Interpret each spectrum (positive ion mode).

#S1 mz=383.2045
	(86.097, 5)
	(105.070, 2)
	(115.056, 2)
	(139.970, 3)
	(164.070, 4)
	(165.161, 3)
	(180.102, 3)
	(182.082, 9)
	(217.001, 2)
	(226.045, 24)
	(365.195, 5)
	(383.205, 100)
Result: Precursor loses H2O to 365.195. Low-mass fragments fit 105.070 C8H9+, 86.097 C5H12N+. Often a marker: 86.097 (leucine or isoleucine immonium); isomers are possible. Formula: undetermined. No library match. Eluted at 3.4 min.

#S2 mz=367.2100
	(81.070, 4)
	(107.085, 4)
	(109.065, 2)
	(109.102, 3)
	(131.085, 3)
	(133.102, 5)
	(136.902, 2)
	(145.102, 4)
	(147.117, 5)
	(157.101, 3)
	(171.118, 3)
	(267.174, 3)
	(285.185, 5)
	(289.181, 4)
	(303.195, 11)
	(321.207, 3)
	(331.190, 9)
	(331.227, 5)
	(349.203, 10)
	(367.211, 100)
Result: Ion formula probably C20H31O6+. This ion alone may not settle the call. Eluted at 3.3 min.
Peak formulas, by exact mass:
  367.211 precursor
  349.203 C20H29O5+
  331.190 C20H27O4+
  321.207 C19H29O4+
  303.195 C19H27O3+
  289.181 C18H25O3+
  285.185 C19H25O2+
  267.174 C19H23O+
  171.118 C13H15+
  157.101 C12H13+
  147.117 C11H15+
  145.102 C11H13+
  133.102 C10H13+
  109.102 C8H13+
  109.065 C7H9O+
  107.085 C8H11+
  81.070 C6H9+

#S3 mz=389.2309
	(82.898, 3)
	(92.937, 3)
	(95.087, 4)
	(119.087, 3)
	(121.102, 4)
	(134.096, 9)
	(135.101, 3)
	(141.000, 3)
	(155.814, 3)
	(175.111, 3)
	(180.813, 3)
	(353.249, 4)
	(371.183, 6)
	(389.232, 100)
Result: Ion formula C21H34NaO5+; adduct and structure open. This scan alone may not settle the call. Eluted at 3.3 min.

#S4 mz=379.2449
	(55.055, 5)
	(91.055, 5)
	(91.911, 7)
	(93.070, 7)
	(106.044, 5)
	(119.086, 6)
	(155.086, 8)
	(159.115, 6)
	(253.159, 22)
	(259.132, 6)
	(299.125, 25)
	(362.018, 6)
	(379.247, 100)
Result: Low-mass fragments fit 155.086 C12H11+, 119.086 C9H11+, 93.070 C7H9+, 91.055 C7H7+, 55.055 C4H7+. Often a marker: 91.055 (benzyl or tropylium); isomers are possible. Formula: undetermined. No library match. Eluted at 3.4 min.

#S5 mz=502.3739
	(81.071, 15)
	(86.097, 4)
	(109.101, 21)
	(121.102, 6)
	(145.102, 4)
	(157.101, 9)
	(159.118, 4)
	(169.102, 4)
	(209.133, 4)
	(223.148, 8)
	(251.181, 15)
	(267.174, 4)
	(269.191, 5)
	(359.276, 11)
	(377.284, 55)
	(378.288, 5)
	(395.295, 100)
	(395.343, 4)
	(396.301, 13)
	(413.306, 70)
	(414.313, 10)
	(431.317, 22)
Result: C27H52NO7+; most likely C27H48O7 as [M+NH4]+. No structure assigned. Some main peaks are unassigned, so the spectrum may be mixed. Eluted at 3.4 min.

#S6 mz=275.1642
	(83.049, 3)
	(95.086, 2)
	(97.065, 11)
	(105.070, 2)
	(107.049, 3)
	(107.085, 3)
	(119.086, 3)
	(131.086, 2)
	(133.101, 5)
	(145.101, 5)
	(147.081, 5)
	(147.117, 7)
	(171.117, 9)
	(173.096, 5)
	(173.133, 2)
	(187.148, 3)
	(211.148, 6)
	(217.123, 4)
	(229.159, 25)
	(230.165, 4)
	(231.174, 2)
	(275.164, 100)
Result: Tentatively CC12CCCC3(OC1=O)C2CC=C1CC(=O)CCC13C or a related isomer (C17H22O3, [M+H]+). Eluted at 3.3 min.
Possible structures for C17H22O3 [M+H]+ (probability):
  0.15 CC12CCCC3(OC1=O)C2CC=C1CC(=O)CCC13C
  0.07 CC1(C(=O)O)CCCC2(C)C3=CC(=O)CCC3=CCC12
  0.06 CC12CCC(=O)C=C1CCC1C2=CCCC1(C)C(=O)O
  0.05 CC1C(=O)CCC2(C)C1=CCC1(C(=O)O)CCCC=C21
  0.67 not listed
Peak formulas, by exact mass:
  275.164 precursor
  231.174 C16H23O+
  229.159 C16H21O+
  217.123 C14H17O2+
  211.148 C16H19+
  187.148 C14H19+
  173.133 C13H17+
  173.096 C12H13O+
  171.117 C13H15+
  147.117 C11H15+
  147.081 C10H11O+
  145.101 C11H13+
  133.101 C10H13+
  131.086 C10H11+
  119.086 C9H11+
  107.085 C8H11+
  107.049 C7H7O+
  105.070 C8H9+
  97.065 C6H9O+
  95.086 C7H11+
  83.049 C5H7O+

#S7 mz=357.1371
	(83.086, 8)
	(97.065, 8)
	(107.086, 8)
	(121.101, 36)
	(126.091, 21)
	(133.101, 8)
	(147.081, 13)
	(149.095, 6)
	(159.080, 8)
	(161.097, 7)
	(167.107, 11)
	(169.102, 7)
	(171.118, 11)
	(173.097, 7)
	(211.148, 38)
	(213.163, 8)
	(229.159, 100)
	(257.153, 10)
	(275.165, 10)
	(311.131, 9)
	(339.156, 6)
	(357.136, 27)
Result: Ion formula probably C17H25O6S+. Eluted at 3.4 min.
Peak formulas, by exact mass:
  357.136 precursor
  311.131 C16H23O4S+
  275.165 C17H23O3+
  229.159 C16H21O+
  213.163 C16H21+
  211.148 C16H19+
  173.097 C12H13O+
  171.118 C13H15+
  169.102 C13H13+
  167.107 C10H15O2+
  161.097 C11H13O+
  159.080 C11H11O+
  149.095 C10H13O+
  147.081 C10H11O+
  133.101 C10H13+
  121.101 C9H13+
  107.086 C8H11+
  97.065 C6H9O+
  83.086 C6H11+

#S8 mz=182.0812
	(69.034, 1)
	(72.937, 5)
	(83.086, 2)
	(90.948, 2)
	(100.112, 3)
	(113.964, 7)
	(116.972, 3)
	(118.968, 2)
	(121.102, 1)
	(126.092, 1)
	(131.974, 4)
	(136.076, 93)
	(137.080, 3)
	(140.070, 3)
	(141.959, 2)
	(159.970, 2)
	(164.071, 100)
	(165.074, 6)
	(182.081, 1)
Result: C9H12NO3+; most likely C9H11NO3 as [M+H]+. No structure assigned. Eluted at 3.4 min.
Possible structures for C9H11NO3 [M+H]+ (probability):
  0.13 Tyrosine, NC(Cc1ccc(O)cc1)C(=O)O
  0.87 not listed
Peak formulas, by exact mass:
  182.081 precursor
  164.071 C9H10NO2+
  136.076 C8H10NO+

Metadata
Species: Rattus norvegicus
Instrument: Q Exactive
Preparation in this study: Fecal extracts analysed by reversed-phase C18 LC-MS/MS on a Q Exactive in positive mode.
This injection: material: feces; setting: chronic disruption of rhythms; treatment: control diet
Title: ONR Primary - Rat - fecal
Repository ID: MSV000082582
